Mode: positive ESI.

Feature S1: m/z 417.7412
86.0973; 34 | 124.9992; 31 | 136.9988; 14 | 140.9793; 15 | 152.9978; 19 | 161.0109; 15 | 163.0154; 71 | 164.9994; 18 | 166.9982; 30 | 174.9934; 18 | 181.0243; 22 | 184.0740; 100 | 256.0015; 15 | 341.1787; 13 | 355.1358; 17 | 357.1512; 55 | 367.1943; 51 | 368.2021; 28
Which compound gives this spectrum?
Small ions: 86.0973 C5H12N+. No confident formula. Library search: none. RT 13.3 min.

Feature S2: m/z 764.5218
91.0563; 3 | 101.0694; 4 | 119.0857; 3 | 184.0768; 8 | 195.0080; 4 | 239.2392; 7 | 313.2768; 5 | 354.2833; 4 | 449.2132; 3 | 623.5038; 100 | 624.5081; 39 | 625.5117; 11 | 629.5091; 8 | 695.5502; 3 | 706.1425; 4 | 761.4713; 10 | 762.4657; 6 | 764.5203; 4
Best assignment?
The ion is C43H75NO8P+. A better scan would help confirm this. RT 12.3 min.

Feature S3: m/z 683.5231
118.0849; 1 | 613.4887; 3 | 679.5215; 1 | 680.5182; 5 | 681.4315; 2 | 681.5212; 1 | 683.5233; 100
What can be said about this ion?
Ion formula probably C41H72NaO6+. This ion alone may not settle the call. RT 11.5 min.

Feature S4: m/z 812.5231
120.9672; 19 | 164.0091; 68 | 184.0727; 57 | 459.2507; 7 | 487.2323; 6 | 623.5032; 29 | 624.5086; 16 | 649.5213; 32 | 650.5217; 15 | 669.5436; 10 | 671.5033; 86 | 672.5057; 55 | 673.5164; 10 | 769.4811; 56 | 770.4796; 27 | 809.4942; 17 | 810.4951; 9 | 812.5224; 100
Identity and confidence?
Ion formula probably C45H76NNaO8P+. Likely class: Glycerophospholipids. Estimated probability 0.83. RT 11.2 min.
Peaks: 812.5224: C45H76NNaO8P+ (precursor) | 769.4811: C43H71NaO8P+ | 669.5436: C41H74NaO5+ | 649.5213: C43H69O4+ | 164.0091: C2H8NNaO4P+

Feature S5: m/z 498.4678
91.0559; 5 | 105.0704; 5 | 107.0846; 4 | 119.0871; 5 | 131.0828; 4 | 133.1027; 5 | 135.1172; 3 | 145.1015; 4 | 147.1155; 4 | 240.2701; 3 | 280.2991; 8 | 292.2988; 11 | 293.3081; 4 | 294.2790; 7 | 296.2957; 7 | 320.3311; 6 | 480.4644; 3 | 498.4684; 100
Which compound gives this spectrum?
Ion formula probably C34H60NO+. A better scan would help confirm this. RT 11.3 min.

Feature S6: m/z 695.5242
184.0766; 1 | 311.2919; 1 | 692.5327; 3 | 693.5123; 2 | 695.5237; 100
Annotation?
Reads as inorganic or metal-containing ion. Estimated probability 0.65. RT 11.2 min.

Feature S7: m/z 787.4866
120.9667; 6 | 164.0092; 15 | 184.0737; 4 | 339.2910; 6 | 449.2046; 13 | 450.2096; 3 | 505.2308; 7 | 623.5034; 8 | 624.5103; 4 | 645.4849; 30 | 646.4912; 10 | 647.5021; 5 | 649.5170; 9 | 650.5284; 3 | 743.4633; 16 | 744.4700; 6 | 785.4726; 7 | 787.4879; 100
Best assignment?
No confident formula. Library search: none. RT 11.0 min.

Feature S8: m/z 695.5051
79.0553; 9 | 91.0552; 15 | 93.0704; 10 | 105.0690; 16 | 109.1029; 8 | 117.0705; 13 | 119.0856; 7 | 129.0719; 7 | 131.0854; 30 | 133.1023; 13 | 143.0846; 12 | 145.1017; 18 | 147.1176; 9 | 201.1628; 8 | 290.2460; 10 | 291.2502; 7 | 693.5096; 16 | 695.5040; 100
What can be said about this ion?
Small ions: 147.1176 C11H15+, 145.1017 C11H13+, 131.0854 C10H11+, 119.0856 C9H11+, 117.0705 C9H9+, 93.0704 C7H9+. No confident formula. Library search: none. RT 10.9 min.

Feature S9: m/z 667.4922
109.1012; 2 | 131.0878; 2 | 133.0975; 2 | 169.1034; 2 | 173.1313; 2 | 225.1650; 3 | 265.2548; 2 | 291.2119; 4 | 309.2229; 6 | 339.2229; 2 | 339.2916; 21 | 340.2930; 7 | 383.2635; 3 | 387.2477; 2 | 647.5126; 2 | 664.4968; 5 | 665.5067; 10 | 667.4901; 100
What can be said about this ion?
Ion formula probably C40H68NaO6+. Estimated probability 0.54. RT 10.8 min.
Peaks: 667.4901: C40H68NaO6+ (precursor) | 339.2916: C21H39O3+ | 309.2229: C22H29O+ | 291.2119: C22H27+ | 225.1650: C17H21+ | 109.1012: C8H13+

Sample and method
Source given for the study: food metagenome
Mass spectrometer: maXis
Study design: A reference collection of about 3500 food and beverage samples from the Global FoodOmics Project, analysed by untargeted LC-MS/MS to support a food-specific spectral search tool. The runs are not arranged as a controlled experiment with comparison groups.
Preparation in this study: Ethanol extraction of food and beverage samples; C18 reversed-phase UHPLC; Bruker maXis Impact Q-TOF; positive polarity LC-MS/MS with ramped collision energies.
Extract: ethanol
Material: food and beverage
Method: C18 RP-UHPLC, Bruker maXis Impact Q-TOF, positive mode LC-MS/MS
Dataset: Global Foodomics dataset 3500
